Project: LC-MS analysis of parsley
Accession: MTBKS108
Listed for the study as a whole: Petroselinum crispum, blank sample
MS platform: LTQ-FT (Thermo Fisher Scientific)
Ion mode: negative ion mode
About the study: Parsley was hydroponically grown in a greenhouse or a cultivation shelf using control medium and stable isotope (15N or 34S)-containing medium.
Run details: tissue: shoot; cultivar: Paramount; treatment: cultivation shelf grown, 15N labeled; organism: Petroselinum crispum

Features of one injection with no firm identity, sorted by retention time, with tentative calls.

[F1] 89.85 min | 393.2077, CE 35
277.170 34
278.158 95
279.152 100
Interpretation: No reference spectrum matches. No formula scored well.

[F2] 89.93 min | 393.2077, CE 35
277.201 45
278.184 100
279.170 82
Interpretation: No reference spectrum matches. Candidate ion formulas, none certain: C17H33N2O6S- (score 0.08, explains 93%).

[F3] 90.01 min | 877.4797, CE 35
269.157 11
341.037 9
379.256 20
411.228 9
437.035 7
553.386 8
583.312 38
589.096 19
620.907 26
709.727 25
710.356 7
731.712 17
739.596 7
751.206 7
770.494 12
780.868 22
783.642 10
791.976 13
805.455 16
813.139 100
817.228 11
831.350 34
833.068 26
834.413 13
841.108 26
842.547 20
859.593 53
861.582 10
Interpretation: Ion formula probably C43H73O18-. Some main peaks are unassigned, so the spectrum may be mixed.

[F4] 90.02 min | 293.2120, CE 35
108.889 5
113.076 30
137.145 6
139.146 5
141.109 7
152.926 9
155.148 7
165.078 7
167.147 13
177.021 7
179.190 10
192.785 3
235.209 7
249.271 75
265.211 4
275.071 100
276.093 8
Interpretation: Ion formula probably C18H29O3-. This scan alone may not settle the call. Some main peaks are unassigned, so the spectrum may be mixed.

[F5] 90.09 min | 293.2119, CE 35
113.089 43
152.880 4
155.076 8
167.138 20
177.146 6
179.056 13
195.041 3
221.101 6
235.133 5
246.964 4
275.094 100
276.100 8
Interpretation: Ion formula probably C18H29O3-. Some main peaks are unassigned, so the spectrum may be mixed.

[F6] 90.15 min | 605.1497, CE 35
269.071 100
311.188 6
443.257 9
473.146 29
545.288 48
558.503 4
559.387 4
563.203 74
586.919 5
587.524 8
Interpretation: Ion formula probably C28H29O15-. Some main peaks are unassigned, so the spectrum may be mixed.

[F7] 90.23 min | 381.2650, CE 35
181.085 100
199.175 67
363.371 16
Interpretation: Composition C22H37O5-; not identified further.

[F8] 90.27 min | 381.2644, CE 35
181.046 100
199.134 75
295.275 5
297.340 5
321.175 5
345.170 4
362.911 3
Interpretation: Composition C22H37O5-; not identified further. Some main peaks are unassigned, so the spectrum may be mixed.

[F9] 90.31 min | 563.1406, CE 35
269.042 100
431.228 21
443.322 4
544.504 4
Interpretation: C26H27O14-; most likely C26H28O14 as [M-H]-. No structure assigned. The spectrum may be mixed.

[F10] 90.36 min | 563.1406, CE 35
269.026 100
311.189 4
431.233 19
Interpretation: Composition C26H27O14-; not identified further. This scan alone may not settle the call. The spectrum may be mixed.

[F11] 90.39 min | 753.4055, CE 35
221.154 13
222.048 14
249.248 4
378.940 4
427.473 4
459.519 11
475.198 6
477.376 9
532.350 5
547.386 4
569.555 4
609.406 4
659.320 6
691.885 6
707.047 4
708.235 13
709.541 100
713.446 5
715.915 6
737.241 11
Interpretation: Ion formula probably C39H61O14-. Some main peaks are unassigned, so the spectrum may be mixed.

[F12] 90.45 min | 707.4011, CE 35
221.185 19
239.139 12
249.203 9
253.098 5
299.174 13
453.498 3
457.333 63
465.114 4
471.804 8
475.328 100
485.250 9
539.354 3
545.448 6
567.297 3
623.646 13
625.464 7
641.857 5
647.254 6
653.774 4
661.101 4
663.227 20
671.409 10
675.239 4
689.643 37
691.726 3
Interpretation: Ion formula probably C38H59O12-. Confidence 0.55.
Assigned peaks: 457.333 C29H45O4- | 475.328 C25H47O8-

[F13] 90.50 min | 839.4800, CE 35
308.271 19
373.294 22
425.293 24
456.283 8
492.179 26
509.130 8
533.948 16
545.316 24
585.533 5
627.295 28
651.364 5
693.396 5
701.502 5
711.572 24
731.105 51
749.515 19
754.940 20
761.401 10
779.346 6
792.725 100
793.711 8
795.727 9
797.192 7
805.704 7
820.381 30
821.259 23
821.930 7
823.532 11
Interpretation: Ion formula probably C44H71O15-. This scan alone may not settle the call. Some main peaks are unassigned, so the spectrum may be mixed. The spectrum may be mixed.

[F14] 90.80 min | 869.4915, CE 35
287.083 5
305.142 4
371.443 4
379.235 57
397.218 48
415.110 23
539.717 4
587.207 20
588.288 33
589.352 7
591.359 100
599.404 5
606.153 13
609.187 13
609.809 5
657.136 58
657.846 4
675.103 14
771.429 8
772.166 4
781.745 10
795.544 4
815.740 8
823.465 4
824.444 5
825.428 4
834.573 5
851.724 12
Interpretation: Ion formula probably C45H73O16-. This scan alone may not settle the call. Confidence 0.78.
Assigned peaks: 379.235 C18H35O8- | 397.218 C28H29O2- | 415.110 C14H23O14- | 591.359 C26H55O14- | 825.428 C42H65O16-

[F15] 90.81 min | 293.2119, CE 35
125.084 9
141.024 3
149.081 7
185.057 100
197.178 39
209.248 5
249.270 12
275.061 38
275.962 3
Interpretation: Composition C18H29O3-; not identified further. This scan alone may not settle the call. Some main peaks are unassigned, so the spectrum may be mixed.
